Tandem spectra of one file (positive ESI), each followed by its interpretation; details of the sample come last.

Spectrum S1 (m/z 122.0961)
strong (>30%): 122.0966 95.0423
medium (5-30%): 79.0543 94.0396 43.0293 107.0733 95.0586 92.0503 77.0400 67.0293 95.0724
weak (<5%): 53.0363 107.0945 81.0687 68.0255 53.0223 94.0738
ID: Likely formula C8H11N ([M+H]+, ion C8H12N+).

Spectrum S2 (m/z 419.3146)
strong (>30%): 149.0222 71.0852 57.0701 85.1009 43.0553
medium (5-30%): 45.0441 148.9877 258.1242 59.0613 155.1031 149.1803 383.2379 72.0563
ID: By mass alone: 85.1009 C6H13+, 71.0852 C5H11+, 59.0613 C2H7N2+, 57.0701 C4H9+. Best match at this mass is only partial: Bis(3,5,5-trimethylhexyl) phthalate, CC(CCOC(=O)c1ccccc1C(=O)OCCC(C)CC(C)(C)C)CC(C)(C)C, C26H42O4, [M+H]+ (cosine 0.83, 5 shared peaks).

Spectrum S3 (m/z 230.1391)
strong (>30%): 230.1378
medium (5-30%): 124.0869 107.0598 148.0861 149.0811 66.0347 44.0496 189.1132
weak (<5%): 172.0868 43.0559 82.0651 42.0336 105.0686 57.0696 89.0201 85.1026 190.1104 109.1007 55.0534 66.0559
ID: Candidate ion formulas, none certain: C12H16N5+ (score 0.83, explains 83%). Assuming C12H16N5+: fragment formulas: 189.1132 C10H13N4+, 172.0868 C10H10N3+, 149.0811 C7H9N4+, 148.0861 C8H10N3+, 124.0869 C6H10N3+, 109.1007 C8H13+, 107.0598 C6H7N2+, 105.0686 C8H9+, 82.0651 C5H8N+, 66.0347 C4H4N+, 57.0696 C4H9+, 55.0534 C4H7+, 44.0496 C2H6N+, 42.0336 C2H4N+.

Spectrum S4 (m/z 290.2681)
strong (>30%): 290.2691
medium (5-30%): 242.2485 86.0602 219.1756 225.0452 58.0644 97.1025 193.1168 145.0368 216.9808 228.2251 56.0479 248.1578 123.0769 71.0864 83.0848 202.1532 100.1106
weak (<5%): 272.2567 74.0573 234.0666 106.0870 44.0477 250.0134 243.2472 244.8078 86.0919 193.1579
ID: Tentative composition C16H36NO3+.

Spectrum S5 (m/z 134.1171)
strong (>30%): 86.0963 [C5H12N+ (CH4O2 lost)]
medium (5-30%): 134.1166 [precursor] 45.0332 [C2H5O+ (C4H11NO lost)] 64.9270 46.0369 58.0644 [C3H8N+ (C3H8O2 lost)] 77.0354 105.9509 107.0602 62.9283
weak (<5%): 44.0498
ID: Tentative composition C6H16NO2+. This spectrum alone may not be enough to confirm it.

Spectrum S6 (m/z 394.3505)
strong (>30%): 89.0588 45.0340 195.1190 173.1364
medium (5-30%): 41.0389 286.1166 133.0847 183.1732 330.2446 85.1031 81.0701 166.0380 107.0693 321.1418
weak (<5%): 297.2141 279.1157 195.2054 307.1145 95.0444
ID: By mass alone: 107.0693 C4H11O3+, 89.0588 C4H9O2+, 81.0701 C6H9+, 45.0340 C2H5O+, 41.0389 C3H5+.

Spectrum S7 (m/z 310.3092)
strong (>30%): 83.0847 [C6H11+] 95.0857 [C7H11+] 163.1434 123.1152 143.0822 57.0708 [C4H9+] 81.0687 [C6H9+] 128.1069 [C7H14NO+] 100.0770 166.0732
medium (5-30%): 86.0579 114.0912 [C6H12NO+] 97.0654 [C6H9O+] 45.0341 [C2H5O+] 149.1330 [C11H17+] 254.1489 293.2756 111.0789 193.1587 109.1004 [C8H13+] 115.0917 85.0623 126.1356 293.2286 133.0979 139.1074 135.1127 170.1480
ID: A weak lead: FA 20:1 amide, C20H39NO, [M+H]+.

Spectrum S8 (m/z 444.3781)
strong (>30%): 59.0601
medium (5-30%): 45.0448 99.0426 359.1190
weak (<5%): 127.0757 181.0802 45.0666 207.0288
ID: By mass alone: 59.0601 C2H7N2+. Candidate ion formulas, none certain: C24H50N3O4+ (score 0.24, explains 69%).

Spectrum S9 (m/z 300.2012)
strong (>30%): 45.0338 [C2H5O+] 89.0598 [C4H9O2+ (*CCOCCO)] 133.0847 [C6H13O3+ (*CCOCCOCCO)]
medium (5-30%): 220.1687 210.1825 238.1791 87.0430 [C4H7O2+] 134.0890 95.0848 [C7H11+] 177.1125 169.0871
weak (<5%): 143.1017 91.0742 [C4H11O2+ (*CCOCCO)] 109.0999 [C8H13+]
ID: [M+NH4]+ of C12H26O7, probably Hexaethylene glycol, OCCOCCOCCOCCOCCOCCO.
Ranked candidates for C12H26O7 [M+NH4]+: Hexaethylene glycol, OCCOCCOCCOCCOCCOCCO (0.88); none of these (0.12)

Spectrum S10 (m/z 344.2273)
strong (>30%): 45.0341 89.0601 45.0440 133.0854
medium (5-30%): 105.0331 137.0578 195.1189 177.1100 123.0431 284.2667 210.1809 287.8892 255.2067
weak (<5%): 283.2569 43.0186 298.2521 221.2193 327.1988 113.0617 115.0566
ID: By mass alone: 89.0601 C4H9O2+, 45.0341 C2H5O+.

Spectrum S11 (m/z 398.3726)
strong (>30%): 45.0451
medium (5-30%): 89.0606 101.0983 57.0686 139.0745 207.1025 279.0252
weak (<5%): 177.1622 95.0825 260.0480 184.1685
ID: By mass alone: 89.0606 C4H9O2+. Candidate ion formulas, none certain: C23H48N3O2+ (score 0.39, explains 55%).

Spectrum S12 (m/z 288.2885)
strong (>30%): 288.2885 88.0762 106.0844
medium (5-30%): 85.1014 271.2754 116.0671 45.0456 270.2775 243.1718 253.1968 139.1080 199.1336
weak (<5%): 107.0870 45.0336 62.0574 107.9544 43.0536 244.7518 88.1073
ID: Likely formula C17H37NO2 ([M+H]+, ion C17H38NO2+).

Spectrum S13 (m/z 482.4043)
strong (>30%): 283.1758 [C12H27O7+] 89.0593 45.0340 [C2H5O+] 133.0853 45.0450
medium (5-30%): 177.1121 117.0893 305.2083 273.8087 242.9873 151.1447 259.8016
weak (<5%): 72.0891 221.1324 283.2329 258.2625 239.1446 405.4079
ID: Likely formula C25H52O7 ([M+NH4]+, ion C25H56NO7+).
Ranked candidates for C25H52O7 [M+NH4]+: CCCCCCCCCCCCCOCCOCCOCCOCCOCCOCCO (0.12); CCCCCCCCCCCC(C)OCCOCCOCCOCCOCCOCCO (in silico) (0.07); none of these (0.81)

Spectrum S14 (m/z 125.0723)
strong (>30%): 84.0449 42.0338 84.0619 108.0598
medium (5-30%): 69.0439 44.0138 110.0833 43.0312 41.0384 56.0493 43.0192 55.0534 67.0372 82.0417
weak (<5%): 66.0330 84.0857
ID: By mass alone: 84.0449 C4H6NO+, 56.0493 C3H6N+, 42.0338 C2H4N+, 41.0384 C3H5+.

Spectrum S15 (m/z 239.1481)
strong (>30%): 45.0343 [C2H5O+] 89.0603 [C4H9O2+]
medium (5-30%): 133.0845
weak (<5%): 121.1015 81.0708
ID: [M+H]+ of C10H22O6; best candidate, uncertain: pentaethylene glycol, OCCOCCOCCOCCOCCO. Class: Organooxygen compounds.
Ranked candidates for C10H22O6 [M+H]+: pentaethylene glycol, OCCOCCOCCOCCOCCO (0.66); none of these (0.34)

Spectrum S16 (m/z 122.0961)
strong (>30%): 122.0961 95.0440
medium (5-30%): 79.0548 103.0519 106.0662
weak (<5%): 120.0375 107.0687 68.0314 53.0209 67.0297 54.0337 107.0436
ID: Tentative composition C8H12N+. This spectrum alone may not be enough to confirm it.

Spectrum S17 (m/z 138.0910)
strong (>30%): 138.0910 [precursor] 121.0882 [C8H11N+•]
medium (5-30%): 95.0725 41.0385 [C3H5+ (C5H7NO lost)] 96.0821
weak (<5%): 42.0354 67.0528 120.0783 95.0585 122.0587 91.0532 [C7H7+ (CH5NO lost)] 82.0668 118.0642 94.0648 106.0639 110.0944 93.0701 77.0377 80.0589
ID: Likely formula C8H11NO ([M+H]+, ion C8H12NO+).
Ranked candidates: 2,4,6-Trimethylpyridine 1-oxide, Cc1cc(C)[n+]([O-])c(C)c1 as [M+H]+ (0.25); 1-hydroxy-2,4,5-trimethylpyridin-1-ium, Cc1cc(C)[n+](O)cc1C as [M]+ (0.13); 1-hydroxy-2,3,6-trimethylpyridin-1-ium, Cc1ccc(C)[n+](O)c1C as [M]+ (0.09); 1-hydroxy-2,3,4-trimethylpyridin-1-ium, Cc1cc[n+](O)c(C)c1C as [M]+ (0.07); 2,3,5-trimethyl-1-oxidopyridin-1-ium, Cc1cc(C)c(C)[n+]([O-])c1 as [M+H]+ (0.04); none of these (0.42)

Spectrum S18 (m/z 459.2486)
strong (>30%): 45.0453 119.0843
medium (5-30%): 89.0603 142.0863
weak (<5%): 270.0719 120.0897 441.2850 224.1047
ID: By mass alone: 89.0603 C4H9O2+. Candidate ion formulas, none certain: C25H35N2O6+ (score 0.26, explains 73%).

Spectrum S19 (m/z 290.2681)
strong (>30%): 290.2678 [precursor] 242.2455 88.0759 [C4H10NO+]
medium (5-30%): 56.0496 [C3H6N+] 122.0811 [C4H12NO3+] 124.0882 58.0661 [C3H8N+] 112.0454 152.0717 166.0956 69.0698 [C5H9+] 74.0597 [C3H8NO+] 234.0939 101.1166 97.0658 203.1046 105.9418 114.0710
weak (<5%): 57.0687 [C4H9+] 272.2481 122.1141 88.1197 97.0896 160.8470 112.0872 122.1295
ID: Tentative composition C16H36NO3+.
Ranked candidates for C16H32O3 [M+NH4]+: 16-hydroxypalmitic acid, O=C(O)CCCCCCCCCCCCCCCO (0.26); hydroxyhexadecanoate, CCCCCCCCCCCCCCC(O)C(=O)O (0.05); none of these (0.69)

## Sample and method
Source: Homo sapiens
MS platform: 6545 Q-TOF LC/MS
Title: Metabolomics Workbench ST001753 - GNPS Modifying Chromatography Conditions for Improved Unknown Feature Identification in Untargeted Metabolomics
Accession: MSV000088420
